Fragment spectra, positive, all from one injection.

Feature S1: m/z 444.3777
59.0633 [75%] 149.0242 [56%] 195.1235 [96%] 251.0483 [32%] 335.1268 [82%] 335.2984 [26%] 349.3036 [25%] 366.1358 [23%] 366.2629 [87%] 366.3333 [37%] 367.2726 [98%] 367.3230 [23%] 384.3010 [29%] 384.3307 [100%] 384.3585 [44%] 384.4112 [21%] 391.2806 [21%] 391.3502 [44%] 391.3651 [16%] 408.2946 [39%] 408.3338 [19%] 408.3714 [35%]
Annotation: Mass differences fit C2H4O2 to 384.3585, C6H6 to 366.3333. No confident formula. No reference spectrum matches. RT 2.4 min.

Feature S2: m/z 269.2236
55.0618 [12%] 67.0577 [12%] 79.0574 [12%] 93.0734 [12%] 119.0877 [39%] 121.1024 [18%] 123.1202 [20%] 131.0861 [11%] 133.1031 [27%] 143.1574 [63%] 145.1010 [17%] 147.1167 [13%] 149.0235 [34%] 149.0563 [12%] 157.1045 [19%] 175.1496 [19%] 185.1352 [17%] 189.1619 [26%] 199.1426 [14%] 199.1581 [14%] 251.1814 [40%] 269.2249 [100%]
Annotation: By mass alone: 147.1167 C11H15+, 121.1024 C9H13+. No confident formula. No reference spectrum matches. RT 2.5 min.

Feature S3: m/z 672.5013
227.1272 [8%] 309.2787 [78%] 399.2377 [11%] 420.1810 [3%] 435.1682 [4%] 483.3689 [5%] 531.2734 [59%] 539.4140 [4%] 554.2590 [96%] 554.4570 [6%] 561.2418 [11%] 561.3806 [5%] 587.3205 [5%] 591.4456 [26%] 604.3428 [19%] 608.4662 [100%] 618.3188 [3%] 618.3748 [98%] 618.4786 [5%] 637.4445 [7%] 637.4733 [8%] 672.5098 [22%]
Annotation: The ion is C37H70NO9+. A better scan would help confirm this. Much of the strong signal is not assigned to this ion. RT 3.0 min.

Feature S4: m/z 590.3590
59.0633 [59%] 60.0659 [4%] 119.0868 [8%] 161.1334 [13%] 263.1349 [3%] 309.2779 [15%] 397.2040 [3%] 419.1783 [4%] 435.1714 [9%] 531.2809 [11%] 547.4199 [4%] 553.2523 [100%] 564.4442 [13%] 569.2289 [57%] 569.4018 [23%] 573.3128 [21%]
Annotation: By mass alone: 161.1334 C12H17+, 119.0868 C9H11+. No confident formula. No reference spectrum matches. RT 3.0 min.

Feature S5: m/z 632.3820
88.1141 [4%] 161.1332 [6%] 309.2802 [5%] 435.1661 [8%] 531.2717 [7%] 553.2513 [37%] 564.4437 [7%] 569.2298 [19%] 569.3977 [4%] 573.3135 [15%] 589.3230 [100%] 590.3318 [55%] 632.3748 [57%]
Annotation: Mass differences fit C3H9N to 573.3135. By mass alone: 161.1332 C12H17+. No confident formula. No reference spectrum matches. RT 3.0 min.

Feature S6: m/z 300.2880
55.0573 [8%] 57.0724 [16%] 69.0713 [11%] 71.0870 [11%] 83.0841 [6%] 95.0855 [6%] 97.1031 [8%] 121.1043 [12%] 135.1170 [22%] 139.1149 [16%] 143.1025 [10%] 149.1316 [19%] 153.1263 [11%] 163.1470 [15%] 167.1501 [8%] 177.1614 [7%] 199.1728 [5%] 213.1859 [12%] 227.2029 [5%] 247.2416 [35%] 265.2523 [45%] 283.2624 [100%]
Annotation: Best ion formula, uncertain: C18H38NO2+. The call may need more than this one scan. RT 3.0 min.
Peaks: m/z 95.0855 C7H11+ | m/z 135.1170 C10H15+ | m/z 213.1859 C13H25O2+ | m/z 247.2416 C18H31+ | m/z 265.2523 C18H33O+ | m/z 283.2624 C18H35O2+

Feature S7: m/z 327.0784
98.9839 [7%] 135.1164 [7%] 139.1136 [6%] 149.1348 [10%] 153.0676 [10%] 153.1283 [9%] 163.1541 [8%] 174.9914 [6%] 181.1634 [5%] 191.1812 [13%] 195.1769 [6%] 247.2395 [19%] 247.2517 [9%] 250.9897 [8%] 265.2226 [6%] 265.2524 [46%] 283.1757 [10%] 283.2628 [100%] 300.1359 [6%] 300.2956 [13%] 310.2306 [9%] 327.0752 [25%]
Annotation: No confident formula. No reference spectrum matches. RT 3.0 min.

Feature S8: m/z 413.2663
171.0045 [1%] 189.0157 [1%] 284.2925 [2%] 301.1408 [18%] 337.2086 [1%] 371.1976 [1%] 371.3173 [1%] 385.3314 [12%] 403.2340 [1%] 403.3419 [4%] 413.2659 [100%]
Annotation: [M+Na]+ of C24H38O4; a weak lead is Dioctyl Phthalate, CCCCCCCCOC(=O)c1ccccc1C(=O)OCCCCCCCC or something close to it. RT 3.4 min.
Peaks: m/z 189.0157 C8H6NaO4+ | m/z 301.1408 C16H22NaO4+ | m/z 413.2659 precursor
Chance of each structure for C24H38O4 [M+Na]+: Dioctyl Phthalate, CCCCCCCCOC(=O)c1ccccc1C(=O)OCCCCCCCC, p=0.53 | Diisooctyl phthalate, CC(C)CCCCCOC(=O)c1ccccc1C(=O)OCCCCCC(C)C, p=0.18 | none of these, p=0.29

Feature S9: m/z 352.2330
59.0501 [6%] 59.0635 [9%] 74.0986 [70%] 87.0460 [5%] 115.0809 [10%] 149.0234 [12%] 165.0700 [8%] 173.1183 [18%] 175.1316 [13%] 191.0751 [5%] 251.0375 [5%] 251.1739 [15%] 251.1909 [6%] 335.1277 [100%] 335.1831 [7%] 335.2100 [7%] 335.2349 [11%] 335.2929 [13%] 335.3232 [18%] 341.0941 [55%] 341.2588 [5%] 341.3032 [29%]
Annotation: By mass alone: 173.1183 C9H17O3+, 59.0501 C3H7O+. No confident formula. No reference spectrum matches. RT 3.5 min.

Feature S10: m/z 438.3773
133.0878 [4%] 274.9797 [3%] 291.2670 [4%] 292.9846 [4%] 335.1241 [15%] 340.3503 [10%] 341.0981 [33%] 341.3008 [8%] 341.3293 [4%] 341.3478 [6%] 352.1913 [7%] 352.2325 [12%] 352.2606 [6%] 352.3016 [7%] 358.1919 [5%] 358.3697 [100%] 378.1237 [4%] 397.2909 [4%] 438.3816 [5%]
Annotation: Best ion formula, uncertain: C23H52NO6+. The call may need more than this one scan. RT 3.5 min.
Peaks: m/z 358.3697 C22H48NO2+ | m/z 438.3816 precursor

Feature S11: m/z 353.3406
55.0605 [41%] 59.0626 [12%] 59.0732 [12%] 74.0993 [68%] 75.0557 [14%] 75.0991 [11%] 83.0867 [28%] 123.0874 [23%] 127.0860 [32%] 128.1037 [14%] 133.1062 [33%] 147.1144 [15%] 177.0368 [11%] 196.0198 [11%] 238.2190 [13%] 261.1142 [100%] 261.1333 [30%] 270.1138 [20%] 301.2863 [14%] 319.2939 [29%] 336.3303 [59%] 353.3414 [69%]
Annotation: By mass alone: 83.0867 C6H11+, 75.0557 C2H7N2O+. No confident formula. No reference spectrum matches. RT 3.7 min.

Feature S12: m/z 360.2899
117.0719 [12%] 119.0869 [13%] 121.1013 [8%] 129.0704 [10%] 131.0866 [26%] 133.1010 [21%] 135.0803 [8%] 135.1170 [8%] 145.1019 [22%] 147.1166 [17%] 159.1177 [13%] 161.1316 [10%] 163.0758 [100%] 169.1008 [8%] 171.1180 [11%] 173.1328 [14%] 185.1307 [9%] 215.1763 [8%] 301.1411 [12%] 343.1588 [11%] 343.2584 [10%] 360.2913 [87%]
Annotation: Best ion formula, uncertain: C23H38NO2+. RT 3.8 min.
Peaks: m/z 121.1013 C9H13+ | m/z 129.0704 C10H9+ | m/z 131.0866 C10H11+ | m/z 133.1010 C10H13+ | m/z 135.0803 C9H11O+ | m/z 135.1170 C10H15+ | m/z 145.1019 C11H13+ | m/z 147.1166 C11H15+ | m/z 159.1177 C12H15+ | m/z 163.0758 C10H11O2+ | m/z 169.1008 C13H13+ | m/z 171.1180 C13H15+ | m/z 173.1328 C13H17+ | m/z 360.2913 precursor

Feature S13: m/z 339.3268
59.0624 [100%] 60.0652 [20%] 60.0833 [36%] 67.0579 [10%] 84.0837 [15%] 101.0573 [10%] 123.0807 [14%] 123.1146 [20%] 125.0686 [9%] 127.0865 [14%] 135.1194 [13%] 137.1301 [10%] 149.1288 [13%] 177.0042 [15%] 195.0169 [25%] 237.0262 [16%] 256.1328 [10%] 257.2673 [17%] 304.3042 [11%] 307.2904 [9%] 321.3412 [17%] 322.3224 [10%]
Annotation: No confident formula. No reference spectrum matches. RT 3.8 min.

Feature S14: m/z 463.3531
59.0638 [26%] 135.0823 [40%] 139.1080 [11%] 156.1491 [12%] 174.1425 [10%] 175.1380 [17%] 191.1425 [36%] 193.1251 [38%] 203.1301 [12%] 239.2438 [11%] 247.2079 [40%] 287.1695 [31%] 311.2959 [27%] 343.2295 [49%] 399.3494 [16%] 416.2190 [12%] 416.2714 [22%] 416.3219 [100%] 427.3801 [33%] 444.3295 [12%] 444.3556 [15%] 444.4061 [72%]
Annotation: Mass differences fit HCl to 427.3801. By mass alone: 156.1491 C8H18N3+. No confident formula. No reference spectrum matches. RT 4.3 min.

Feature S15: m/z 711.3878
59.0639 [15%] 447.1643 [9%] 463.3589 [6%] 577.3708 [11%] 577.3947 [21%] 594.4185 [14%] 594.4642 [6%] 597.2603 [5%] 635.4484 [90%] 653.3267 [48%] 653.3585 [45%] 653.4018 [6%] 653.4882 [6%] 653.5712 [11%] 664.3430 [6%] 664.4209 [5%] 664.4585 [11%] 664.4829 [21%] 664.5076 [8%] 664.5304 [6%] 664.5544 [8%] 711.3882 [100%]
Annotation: No confident formula. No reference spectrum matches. RT 4.3 min.

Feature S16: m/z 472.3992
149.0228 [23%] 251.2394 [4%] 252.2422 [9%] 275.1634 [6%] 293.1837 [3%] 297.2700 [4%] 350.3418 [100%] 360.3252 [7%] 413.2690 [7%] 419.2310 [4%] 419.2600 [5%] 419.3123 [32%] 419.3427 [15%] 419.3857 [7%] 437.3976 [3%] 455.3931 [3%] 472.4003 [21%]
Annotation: Best ion formula, uncertain: C27H54NO5+. A better scan would help confirm this. RT 4.4 min.
Peaks: m/z 350.3418 C23H44NO+ | m/z 472.4003 precursor

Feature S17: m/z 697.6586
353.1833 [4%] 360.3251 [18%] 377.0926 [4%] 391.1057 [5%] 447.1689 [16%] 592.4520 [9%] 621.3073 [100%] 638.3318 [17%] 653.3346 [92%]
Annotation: Best ion formula, uncertain: C44H86N2NaO2+. This ion alone may not settle the call. Much of the strong signal is not assigned to this ion. RT 4.5 min.

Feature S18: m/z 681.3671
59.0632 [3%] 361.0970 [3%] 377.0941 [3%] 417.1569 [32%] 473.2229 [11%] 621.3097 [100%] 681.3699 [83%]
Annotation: Ranked ion formulas (unconfirmed): C36H59O8P2+ (score 0.10, explains 92%). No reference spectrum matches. RT 4.6 min.

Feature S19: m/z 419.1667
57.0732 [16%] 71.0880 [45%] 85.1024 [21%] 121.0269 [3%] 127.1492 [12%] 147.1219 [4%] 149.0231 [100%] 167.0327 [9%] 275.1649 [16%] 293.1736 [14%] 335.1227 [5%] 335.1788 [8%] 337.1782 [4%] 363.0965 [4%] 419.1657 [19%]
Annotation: By mass alone: 127.1492 C9H19+, 85.1024 C6H13+. No confident formula. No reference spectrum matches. RT 4.6 min.

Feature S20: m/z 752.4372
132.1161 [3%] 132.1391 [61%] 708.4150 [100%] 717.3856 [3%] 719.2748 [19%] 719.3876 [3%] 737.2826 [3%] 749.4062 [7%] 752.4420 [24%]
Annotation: By mass alone: 132.1391 C7H18NO+. Ranked ion formulas (unconfirmed): C43H62NO10+ (score 0.11, explains 52%). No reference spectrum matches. RT 4.7 min.

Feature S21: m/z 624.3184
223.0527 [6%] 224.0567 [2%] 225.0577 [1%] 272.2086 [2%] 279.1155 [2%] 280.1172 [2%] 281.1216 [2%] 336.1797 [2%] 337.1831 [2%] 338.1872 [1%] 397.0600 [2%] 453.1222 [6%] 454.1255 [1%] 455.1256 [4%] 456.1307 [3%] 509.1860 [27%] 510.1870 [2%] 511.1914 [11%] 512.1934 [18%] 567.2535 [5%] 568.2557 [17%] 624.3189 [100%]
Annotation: Ranked ion formulas (unconfirmed): C32H50NO9S+ (score 0.08, explains 86%). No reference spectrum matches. RT 4.7 min.

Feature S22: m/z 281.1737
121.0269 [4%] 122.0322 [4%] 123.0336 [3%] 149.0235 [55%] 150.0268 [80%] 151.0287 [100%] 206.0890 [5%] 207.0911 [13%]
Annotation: Best ion formula, uncertain: C16H25O4+. The call may need more than this one scan. Much of the strong signal is not assigned to this ion. RT 5.0 min.

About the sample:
Organism: Mus musculus
Material: retinal tissue
Sex: male
Time: 1 year old
Method: QTOF positive mode
Title: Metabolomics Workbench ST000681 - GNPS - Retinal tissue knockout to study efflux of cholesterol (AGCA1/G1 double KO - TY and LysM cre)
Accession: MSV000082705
